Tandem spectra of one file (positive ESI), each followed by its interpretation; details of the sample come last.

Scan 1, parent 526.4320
{57.070, 4} "C4H9+"
{71.086, 4} "C5H11+"
{85.101, 3}
{87.044, 3}
{88.039, 11}
{89.060, 100}
{106.050, 7}
{133.086, 66}
{134.089, 2}
{155.010, 7}
{177.112, 16}
{221.138, 2}
{239.149, 3}
{283.175, 2}
{327.201, 26} "C14H31O8+"
{328.205, 2}
{341.305, 17}
{342.308, 3}
Ion C27H60NO8+, likely [M+NH4]+ of C27H56O8; structure open. Estimated probability 0.80. tR 7.4 min.
Structure candidates for C27H56O8 [M+NH4]+, most likely first: CCCCCCCCCCCCCOCCOCCOCCOCCOCCOCCOCCO 0.22; CCCCCCCCCCCC(C)OCCOCCOCCOCCOCCOCCOCCO (in silico) 0.06; CC(C)CCCCCCCCCCOCCOCCOCCOCCOCCOCCOCCO 0.04; not listed 0.68

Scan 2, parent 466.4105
{50.932, 5}
{51.054, 6}
{81.070, 7} "C6H9+"
{89.060, 100}
{110.932, 7}
{133.086, 52}
{166.110, 7}
{239.149, 63} "C10H23O6+"
{294.310, 8}
{419.760, 9}
Ion C25H56NO6+, likely [M+NH4]+ of C25H52O6; structure open. Estimated probability 0.86. tR 7.4 min.
Structure candidates for C25H52O6 [M+NH4]+, most likely first: CCCCCCCCCCCCCCCOCCOCCOCCOCCOCCO 0.29; CCCCCCCCCCCCCC(C)OCCOCCOCCOCCOCCO (in silico) 0.06; not listed 0.65

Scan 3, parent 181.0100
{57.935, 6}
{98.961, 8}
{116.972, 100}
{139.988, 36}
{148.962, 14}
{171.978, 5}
Likely inorganic or metal-containing ion. Estimated probability 0.80. tR 7.4 min.

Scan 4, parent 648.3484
{57.070, 25} "C4H9+"
{64.093, 5}
{68.092, 5}
{71.086, 9} "C5H11+"
{81.034, 100} "C5H5O+"
{109.035, 5}
{109.101, 8} "C8H13+"
{184.073, 73} "C5H15NO4P+"
{463.343, 75} "C28H47O5+"
{469.698, 6}
A weak lead: PS 25:3;O, C31H54NO11P, [M+H]+. Estimated probability 0.60. tR 7.4 min.

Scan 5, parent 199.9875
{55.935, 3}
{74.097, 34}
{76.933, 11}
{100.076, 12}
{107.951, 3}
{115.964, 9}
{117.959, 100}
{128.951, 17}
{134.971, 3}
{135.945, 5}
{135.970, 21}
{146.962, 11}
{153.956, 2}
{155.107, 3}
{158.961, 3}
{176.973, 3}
Likely inorganic or metal-containing ion. Estimated probability 0.80. tR 7.3 min.

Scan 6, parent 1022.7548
{57.034, 14} "C3H5O+"
{59.050, 100} "C3H7O+"
{87.044, 3}
{99.081, 4}
{101.097, 3}
{115.075, 13} "C6H11O2+"
{117.091, 33} "C6H13O2+"
{157.123, 2}
{171.803, 2}
{175.133, 14} "C9H19O3+"
{381.041, 2}
{866.000, 2}
[M+NH4]+ of C51H104O18; best candidate, uncertain: CC(O)COC(C)COC(C)COC(C)COC(C)COC(C)COC(C)COC(C)COC(C)COC(C)COC(C)COC(C)COC(C)COC(C)COC(C)COC(C)COC(C)CO. Estimated probability 0.68. tR 7.4 min.
Structure candidates for C51H104O18 [M+NH4]+, most likely first: CC(O)COC(C)COC(C)COC(C)COC(C)COC(C)COC(C)COC(C)COC(C)COC(C)COC(C)COC(C)COC(C)COC(C)COC(C)COC(C)COC(C)CO 0.68; not listed 0.32

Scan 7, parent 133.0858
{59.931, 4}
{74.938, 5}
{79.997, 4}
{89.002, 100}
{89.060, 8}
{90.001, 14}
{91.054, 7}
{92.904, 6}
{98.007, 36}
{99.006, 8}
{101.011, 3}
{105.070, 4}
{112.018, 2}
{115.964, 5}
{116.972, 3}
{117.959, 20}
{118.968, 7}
Composition C6H13O3+; not identified further. May be an in-source fragment. Much of the strong signal is not assigned to this ion. tR 7.4 min.

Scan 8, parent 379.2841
{57.070, 10} "C4H9+"
{67.055, 21} "C5H7+"
{69.070, 11} "C5H9+"
{79.054, 10} "C6H7+"
{81.070, 31} "C6H9+"
{91.054, 19} "C7H7+"
{93.070, 24} "C7H9+"
{95.086, 26} "C7H11+"
{105.070, 25} "C8H9+"
{107.086, 17} "C8H11+"
{117.070, 11} "C9H9+"
{119.086, 40} "C9H11+"
{121.101, 37} "C9H13+"
{131.085, 20} "C10H11+"
{133.101, 37} "C10H13+"
{135.117, 12} "C10H15+"
{143.085, 13} "C11H11+"
{145.101, 14} "C11H13+"
{147.117, 22} "C11H15+"
{149.133, 10} "C11H17+"
{157.101, 14} "C12H13+"
{161.132, 19} "C12H17+"
{171.117, 24} "C13H15+"
{173.133, 13} "C13H17+"
{175.148, 23} "C13H19+"
{185.133, 25} "C14H17+"
{189.128, 12} "C13H17O+"
{189.164, 30} "C14H21+"
{199.148, 17} "C15H19+"
{203.179, 50} "C15H23+"
{245.226, 23} "C18H29+"
{259.242, 18} "C19H31+"
{269.226, 65} "C20H29+"
{287.237, 100} "C20H31O+ loss of C3H8O3"
{288.240, 13}
{379.284, 64} "C23H39O4+ (precursor)"
Ion C23H39O4+, likely [M+H]+ of C23H38O4; structure open. Likely class: Glycerolipids. Estimated probability 0.99. tR 7.4 min.

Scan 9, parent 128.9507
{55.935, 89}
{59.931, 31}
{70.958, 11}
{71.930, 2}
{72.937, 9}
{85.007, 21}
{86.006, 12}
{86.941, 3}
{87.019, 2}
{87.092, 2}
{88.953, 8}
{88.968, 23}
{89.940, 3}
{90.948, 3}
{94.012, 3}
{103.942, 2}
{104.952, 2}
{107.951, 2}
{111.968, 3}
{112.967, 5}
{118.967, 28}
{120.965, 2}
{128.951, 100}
Likely inorganic or metal-containing ion. Estimated probability 0.80. tR 7.3 min.

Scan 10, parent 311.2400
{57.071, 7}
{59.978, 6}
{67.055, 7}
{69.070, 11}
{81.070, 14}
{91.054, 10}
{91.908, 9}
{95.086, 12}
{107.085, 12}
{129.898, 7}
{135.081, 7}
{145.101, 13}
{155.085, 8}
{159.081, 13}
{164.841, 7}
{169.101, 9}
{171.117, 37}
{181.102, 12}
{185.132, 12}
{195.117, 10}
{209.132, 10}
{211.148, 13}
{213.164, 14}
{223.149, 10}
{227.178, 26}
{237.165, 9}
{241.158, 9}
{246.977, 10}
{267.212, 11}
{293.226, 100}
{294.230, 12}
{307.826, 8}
By mass alone: 107.085 C8H11+, 95.086 C7H11+, 91.054 C7H7+, 81.070 C6H9+, 69.070 C5H9+, 67.055 C5H7+. tR 7.3 min.

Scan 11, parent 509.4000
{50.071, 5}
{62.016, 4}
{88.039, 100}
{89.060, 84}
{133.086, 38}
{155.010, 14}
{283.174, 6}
By mass alone: 133.086 C6H13O3+, 89.060 C4H9O2+, 88.039 C3H6NO2+. tR 7.4 min.

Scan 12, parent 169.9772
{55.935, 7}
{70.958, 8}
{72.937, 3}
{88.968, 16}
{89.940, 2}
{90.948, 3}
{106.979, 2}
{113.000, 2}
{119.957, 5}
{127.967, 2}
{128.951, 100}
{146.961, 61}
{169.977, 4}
Likely inorganic or metal-containing ion. Estimated probability 0.80. tR 7.4 min.

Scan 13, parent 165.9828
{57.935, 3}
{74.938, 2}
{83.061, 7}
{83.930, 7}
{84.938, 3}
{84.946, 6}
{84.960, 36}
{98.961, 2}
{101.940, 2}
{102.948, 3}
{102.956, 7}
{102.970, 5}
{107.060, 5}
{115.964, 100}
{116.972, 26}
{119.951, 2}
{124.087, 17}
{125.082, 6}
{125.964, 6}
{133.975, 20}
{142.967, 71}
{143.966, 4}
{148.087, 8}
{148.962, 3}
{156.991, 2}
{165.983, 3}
Likely inorganic or metal-containing ion. Estimated probability 0.80. tR 7.3 min.

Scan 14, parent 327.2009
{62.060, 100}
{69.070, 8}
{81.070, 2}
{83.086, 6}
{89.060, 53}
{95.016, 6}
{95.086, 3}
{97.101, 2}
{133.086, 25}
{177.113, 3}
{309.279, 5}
Composition C14H31O8+; not identified further. Much of the strong signal is not assigned to this ion. tR 7.4 min.

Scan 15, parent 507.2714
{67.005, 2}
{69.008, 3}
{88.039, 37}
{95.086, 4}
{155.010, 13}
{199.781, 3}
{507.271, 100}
Composition C29H40NaO6+; not identified further. Another ion of the same compound would help confirm this. tR 7.4 min.

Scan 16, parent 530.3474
{57.070, 5} "C4H9+"
{69.070, 2}
{81.070, 3}
{85.065, 8} "C5H9O+"
{91.054, 5} "C7H7+"
{93.070, 2}
{111.081, 8} "C7H11O+"
{127.075, 5} "C7H11O2+"
{133.101, 100} "C10H13+"
{134.105, 5}
{147.081, 2}
{149.096, 20} "C10H13O+"
{153.091, 8} "C9H13O2+"
{171.101, 15} "C9H15O3+"
{189.112, 11} "C9H17O4+"
Ion C31H48NO6+, likely [M+NH4]+ of C31H44O6; structure open. Likely class: Benzene and substituted derivatives. Estimated probability 0.89. tR 7.4 min.

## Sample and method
Organism or sample type: Mus musculus
Acquired on: Q Exactive
Preparation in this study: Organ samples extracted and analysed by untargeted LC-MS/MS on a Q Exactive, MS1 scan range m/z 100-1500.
Material: brain
Sex: female
Project: ABX 3D Mouse Plates 22-28
Keywords: 3DMouse
